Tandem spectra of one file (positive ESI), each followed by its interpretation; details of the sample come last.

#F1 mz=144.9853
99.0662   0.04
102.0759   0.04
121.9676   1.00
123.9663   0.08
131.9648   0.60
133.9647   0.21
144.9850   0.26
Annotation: Reads as inorganic or metal-containing ion. A better scan would help confirm this. (p = 0.70). It comes off at 9.5 min.

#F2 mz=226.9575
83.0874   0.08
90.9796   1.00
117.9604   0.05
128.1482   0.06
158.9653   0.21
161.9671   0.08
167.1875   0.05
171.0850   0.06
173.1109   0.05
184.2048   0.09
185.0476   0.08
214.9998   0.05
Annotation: Reads as inorganic or metal-containing ion. A better scan would help confirm this. (p = 0.78). It comes off at 10.0 min.

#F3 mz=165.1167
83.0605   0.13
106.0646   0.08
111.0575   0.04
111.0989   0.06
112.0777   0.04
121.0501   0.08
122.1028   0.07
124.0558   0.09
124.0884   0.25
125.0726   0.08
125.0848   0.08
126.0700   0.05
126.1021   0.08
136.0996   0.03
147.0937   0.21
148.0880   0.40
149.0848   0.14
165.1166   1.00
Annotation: Formula: undetermined. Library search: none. It comes off at 10.0 min.

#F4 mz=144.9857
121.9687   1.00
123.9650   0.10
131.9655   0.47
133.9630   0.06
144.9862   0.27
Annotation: Reads as inorganic or metal-containing ion. A better scan would help confirm this. (p = 0.59). It comes off at 10.0 min.

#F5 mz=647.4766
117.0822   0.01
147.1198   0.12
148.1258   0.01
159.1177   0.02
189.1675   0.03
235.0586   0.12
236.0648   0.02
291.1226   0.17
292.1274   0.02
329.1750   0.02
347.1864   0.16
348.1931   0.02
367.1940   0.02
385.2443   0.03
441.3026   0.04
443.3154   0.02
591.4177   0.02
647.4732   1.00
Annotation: Formula: undetermined. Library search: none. It comes off at 9.4 min.

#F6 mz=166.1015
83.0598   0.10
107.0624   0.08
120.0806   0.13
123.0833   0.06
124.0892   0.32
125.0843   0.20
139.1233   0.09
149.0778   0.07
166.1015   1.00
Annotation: Formula: undetermined. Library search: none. It comes off at 9.7 min.

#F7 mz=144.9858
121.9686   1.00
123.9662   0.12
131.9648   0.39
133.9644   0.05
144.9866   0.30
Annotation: Tentative composition C5H2N2NaS+. Some main peaks are unassigned, so the spectrum may be mixed. It comes off at 10.0 min.

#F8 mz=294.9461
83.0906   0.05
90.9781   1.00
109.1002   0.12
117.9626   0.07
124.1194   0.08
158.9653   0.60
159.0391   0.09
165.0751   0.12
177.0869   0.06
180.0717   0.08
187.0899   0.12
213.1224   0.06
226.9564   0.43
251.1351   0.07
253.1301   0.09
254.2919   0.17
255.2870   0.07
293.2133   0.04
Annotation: Reads as inorganic or metal-containing ion. (p = 0.80). It comes off at 10.0 min.

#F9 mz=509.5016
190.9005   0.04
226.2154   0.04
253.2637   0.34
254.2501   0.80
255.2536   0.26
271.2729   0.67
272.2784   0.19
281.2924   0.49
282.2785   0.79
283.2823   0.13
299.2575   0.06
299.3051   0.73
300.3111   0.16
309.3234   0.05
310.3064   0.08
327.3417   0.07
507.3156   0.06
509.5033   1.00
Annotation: Likely formula C32H64N2O2 ([M+H]+, ion C32H65N2O2+). Likely class: Fatty Acyls. (p = 0.92). It comes off at 9.3 min.
Structure candidates for C32H64N2O2 [M+H]+, most likely first: N-[2-(tetradecanoylamino)ethyl]hexadecanamide, CCCCCCCCCCCCCCCC(=O)NCCNC(=O)CCCCCCCCCCCCC 50%; none of these 50%

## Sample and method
Organism listed for the study: Homo sapiens
Acquired on: maXis
Sample: method: C18 reverse phase, positive ESI, maXis Impact HD; extract: SPE, 100% methanol elution; medium: reinforced clostridial medium; strain: Gardnerella vaginalis JCP8151B; setting: anaerobic; material: culture supernatant
Project: HMP cultures full set
